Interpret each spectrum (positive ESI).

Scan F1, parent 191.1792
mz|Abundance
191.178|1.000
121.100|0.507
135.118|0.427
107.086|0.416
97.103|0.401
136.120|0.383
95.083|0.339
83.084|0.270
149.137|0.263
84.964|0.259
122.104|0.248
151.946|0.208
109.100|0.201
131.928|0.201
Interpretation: Composition C14H23+; not identified further. Much of the strong signal is not assigned to this ion. Eluted at 378 s.

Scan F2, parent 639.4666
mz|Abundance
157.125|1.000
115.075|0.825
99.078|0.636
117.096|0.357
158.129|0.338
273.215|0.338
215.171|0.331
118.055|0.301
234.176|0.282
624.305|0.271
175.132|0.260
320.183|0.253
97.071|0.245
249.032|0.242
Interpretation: Ion formula probably C33H67O11+. This scan alone may not settle the call. Much of the strong signal is not assigned to this ion. Eluted at 389 s.

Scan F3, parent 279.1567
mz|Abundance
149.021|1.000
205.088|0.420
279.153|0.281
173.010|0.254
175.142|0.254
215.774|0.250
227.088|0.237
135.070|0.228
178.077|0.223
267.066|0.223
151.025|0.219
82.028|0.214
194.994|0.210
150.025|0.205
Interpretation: Composition C16H23O4+; not identified further. This scan alone may not settle the call. Much of the strong signal is not assigned to this ion. Eluted at 391 s.

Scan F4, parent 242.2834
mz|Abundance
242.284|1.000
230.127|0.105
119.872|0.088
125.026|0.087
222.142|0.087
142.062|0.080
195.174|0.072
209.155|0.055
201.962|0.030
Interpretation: Ion formula probably C16H36N+. This scan alone may not settle the call. Eluted at 369 s.

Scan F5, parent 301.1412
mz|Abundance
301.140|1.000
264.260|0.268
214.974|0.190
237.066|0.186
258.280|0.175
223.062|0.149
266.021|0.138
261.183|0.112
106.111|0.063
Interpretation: Composition C16H22NaO4+; not identified further. This ion alone may not settle the call. Much of the strong signal is not assigned to this ion. Eluted at 392 s.

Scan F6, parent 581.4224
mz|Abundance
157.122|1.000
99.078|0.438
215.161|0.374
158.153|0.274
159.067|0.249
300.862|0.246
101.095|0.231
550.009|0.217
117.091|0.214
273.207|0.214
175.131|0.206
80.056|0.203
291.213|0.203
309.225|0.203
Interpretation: Composition C30H61O10+; not identified further. This scan alone may not settle the call. Much of the strong signal is not assigned to this ion. Eluted at 370 s.

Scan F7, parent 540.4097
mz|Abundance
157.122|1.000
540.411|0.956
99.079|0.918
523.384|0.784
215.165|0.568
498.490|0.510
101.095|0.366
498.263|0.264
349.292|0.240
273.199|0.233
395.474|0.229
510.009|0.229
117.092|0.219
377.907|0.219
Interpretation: Composition C27H58NO9+; not identified further. This scan alone may not settle the call. Much of the strong signal is not assigned to this ion. Eluted at 351 s.

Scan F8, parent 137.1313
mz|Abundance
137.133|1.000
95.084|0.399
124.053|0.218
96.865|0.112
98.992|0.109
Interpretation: Ion formula probably C10H17+. This scan alone may not settle the call. Eluted at 331 s.

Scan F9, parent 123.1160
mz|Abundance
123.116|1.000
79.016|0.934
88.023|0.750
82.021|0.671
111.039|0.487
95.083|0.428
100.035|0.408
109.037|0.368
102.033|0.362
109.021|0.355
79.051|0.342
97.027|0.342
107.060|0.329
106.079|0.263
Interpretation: Ion formula probably C9H15+. Possibly formed in the source. Much of the strong signal is not assigned to this ion. Eluted at 360 s.

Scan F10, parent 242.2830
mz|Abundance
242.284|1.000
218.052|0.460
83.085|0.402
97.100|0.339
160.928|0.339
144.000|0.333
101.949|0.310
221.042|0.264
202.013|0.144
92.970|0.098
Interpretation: Ion formula probably C16H36N+. This scan alone may not settle the call. Eluted at 373 s.

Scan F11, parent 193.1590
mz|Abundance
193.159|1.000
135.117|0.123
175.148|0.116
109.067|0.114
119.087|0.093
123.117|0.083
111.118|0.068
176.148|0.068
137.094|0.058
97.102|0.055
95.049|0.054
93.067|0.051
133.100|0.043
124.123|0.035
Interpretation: Composition C13H21O+; not identified further. Eluted at 358 s.

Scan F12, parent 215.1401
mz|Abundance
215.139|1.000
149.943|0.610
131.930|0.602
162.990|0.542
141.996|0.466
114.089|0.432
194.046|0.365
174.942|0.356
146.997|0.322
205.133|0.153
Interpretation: Composition C13H20NaO+; not identified further. This ion alone may not settle the call. Much of the strong signal is not assigned to this ion. Eluted at 362 s.

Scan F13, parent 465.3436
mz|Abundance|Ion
99.081|1.000|C6H11O+
157.122|0.901|C9H17O2+
117.090|0.359|C6H13O2+
115.075|0.282|C6H11O2+
215.169|0.278|
158.125|0.226|
75.043|0.182|C3H7O2+
465.338|0.179|precursor
175.132|0.173|C9H19O3+
233.175|0.173|C12H25O4+
118.097|0.159|
99.103|0.148|
101.099|0.144|
217.166|0.135|
Interpretation: [M+H-H2O]+ of C24H50O9; a weak lead is PPG (8), CC(O)COC(C)COC(C)COC(C)COC(C)COC(C)COC(C)COC(C)CO or something close to it. (p = 0.57). Eluted at 334 s.
Ranked candidates: PPG (8), CC(O)COC(C)COC(C)COC(C)COC(C)COC(C)COC(C)COC(C)CO as [M+H-H2O]+: 43%; CCC(C)(C)C(=O)OCC(C)OCC(C)OCC(C)OCC(C)OCC(C)OCC(C)O as [M+H]+: 3%; not listed: 54%

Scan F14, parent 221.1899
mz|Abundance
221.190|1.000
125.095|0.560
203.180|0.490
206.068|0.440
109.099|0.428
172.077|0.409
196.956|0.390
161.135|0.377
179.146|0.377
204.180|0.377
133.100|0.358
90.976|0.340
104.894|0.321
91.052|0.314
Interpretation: Composition C15H25O+; not identified further. Much of the strong signal is not assigned to this ion. Eluted at 389 s.

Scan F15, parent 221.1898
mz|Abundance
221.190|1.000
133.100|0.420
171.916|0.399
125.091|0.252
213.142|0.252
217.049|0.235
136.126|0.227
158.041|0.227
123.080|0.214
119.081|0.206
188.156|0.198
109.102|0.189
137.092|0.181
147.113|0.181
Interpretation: Composition C15H25O+; not identified further. Much of the strong signal is not assigned to this ion. Eluted at 390 s.

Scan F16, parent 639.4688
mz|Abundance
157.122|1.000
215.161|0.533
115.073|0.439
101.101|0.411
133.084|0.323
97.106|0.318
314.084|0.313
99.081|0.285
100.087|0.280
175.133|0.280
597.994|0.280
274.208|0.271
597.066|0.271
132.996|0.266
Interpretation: Ion formula probably C33H67O11+. This scan alone may not settle the call. Much of the strong signal is not assigned to this ion. Eluted at 388 s.

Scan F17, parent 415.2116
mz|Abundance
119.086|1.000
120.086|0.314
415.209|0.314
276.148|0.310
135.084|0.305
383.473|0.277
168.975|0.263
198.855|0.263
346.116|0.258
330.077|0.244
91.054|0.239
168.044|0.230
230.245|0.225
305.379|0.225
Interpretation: Composition C24H31O6+; not identified further. This scan alone may not settle the call. Much of the strong signal is not assigned to this ion. Eluted at 325 s.

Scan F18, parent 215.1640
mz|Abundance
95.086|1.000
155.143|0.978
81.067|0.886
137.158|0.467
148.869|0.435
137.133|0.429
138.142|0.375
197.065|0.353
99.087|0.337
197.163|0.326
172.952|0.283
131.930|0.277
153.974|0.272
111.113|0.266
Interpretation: Ion C12H23O3+, likely [M+H]+ of C12H22O3; structure open. Much of the strong signal is not assigned to this ion. Eluted at 332 s.

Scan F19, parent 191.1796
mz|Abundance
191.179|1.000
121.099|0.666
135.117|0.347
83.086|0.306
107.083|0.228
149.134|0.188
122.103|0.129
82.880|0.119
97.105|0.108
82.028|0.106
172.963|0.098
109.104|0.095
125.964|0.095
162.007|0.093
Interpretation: Composition C14H23+; not identified further. Eluted at 375 s.

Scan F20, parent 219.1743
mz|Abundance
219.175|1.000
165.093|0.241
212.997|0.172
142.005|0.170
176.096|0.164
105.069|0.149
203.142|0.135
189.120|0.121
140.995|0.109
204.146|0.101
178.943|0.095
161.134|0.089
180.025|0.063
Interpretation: Composition C15H23O+; not identified further. This scan alone may not settle the call. Eluted at 327 s.

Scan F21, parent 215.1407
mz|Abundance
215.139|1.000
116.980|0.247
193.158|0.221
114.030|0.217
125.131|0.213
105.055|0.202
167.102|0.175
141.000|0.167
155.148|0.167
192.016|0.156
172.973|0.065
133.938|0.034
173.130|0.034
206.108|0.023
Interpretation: Composition C13H20NaO+; not identified further. This ion alone may not settle the call. Much of the strong signal is not assigned to this ion. Eluted at 361 s.

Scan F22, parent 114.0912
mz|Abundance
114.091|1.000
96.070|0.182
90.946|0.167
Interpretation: Composition C6H12NO+; not identified further. Eluted at 374 s.

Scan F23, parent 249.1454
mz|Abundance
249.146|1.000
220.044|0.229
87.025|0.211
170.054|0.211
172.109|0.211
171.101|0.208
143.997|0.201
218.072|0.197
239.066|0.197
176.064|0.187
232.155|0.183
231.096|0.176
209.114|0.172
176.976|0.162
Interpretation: Composition C13H22NaO3+; not identified further. This ion alone may not settle the call. Much of the strong signal is not assigned to this ion. Eluted at 324 s.

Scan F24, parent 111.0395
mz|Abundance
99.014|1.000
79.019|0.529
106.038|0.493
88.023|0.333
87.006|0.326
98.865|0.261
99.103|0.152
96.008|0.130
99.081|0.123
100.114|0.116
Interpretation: No confident formula. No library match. Eluted at 343 s.

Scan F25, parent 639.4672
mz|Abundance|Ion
157.122|1.000|C9H17O2+
99.081|0.367|C6H11O+
215.164|0.325|C12H23O3+
117.088|0.222|
273.205|0.164|C15H29O4+
349.259|0.154|C18H37O6+
158.127|0.129|
115.076|0.123|C6H11O2+
233.176|0.118|C12H25O4+
87.045|0.108|C4H7O2+
175.127|0.106|
216.167|0.098|
101.094|0.090|
331.249|0.079|C18H35O5+
Interpretation: Ion C33H67O11+, likely [M+H]+ of C33H66O11; structure open. (p = 0.72). Eluted at 392 s.

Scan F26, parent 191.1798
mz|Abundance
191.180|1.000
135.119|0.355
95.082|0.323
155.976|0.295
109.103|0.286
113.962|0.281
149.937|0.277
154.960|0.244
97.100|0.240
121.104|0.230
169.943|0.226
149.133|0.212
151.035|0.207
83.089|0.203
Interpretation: Composition C14H23+; not identified further. This scan alone may not settle the call. Much of the strong signal is not assigned to this ion. Eluted at 376 s.

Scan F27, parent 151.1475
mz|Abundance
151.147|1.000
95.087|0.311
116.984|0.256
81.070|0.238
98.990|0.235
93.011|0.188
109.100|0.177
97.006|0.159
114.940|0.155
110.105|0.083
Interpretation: Ion formula probably C11H19+. Eluted at 330 s.

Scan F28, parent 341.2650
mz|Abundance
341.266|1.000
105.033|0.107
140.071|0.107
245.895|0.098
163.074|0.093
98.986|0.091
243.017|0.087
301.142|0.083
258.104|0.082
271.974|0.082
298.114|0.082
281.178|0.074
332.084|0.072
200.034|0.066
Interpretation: Composition C18H38NaO4+; not identified further. This ion alone may not settle the call. Eluted at 356 s.

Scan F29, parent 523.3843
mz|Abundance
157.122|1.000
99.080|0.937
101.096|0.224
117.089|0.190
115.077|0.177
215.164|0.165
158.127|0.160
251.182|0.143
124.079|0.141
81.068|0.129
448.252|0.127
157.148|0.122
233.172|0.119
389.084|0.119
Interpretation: [M+H-H2O]+ of C27H56O10; a weak lead is PPG (9), CC(O)COC(C)COC(C)COC(C)COC(C)COC(C)COC(C)COC(C)COC(C)CO or something close to it. Eluted at 355 s.

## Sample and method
Source given for the study: Homo sapiens
Mass spectrometer: maXis
Study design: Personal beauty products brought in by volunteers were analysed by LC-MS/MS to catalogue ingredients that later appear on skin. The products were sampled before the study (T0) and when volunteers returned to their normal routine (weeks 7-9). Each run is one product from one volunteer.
Preparation in this study: Products extracted in 50:50 ethanol/water, dried, resuspended with internal standards (fluconazole, amitriptyline); UPLC C18 column, maXis Q-TOF, positive ESI, data-dependent MS/MS, m/z 80-2000.
Sample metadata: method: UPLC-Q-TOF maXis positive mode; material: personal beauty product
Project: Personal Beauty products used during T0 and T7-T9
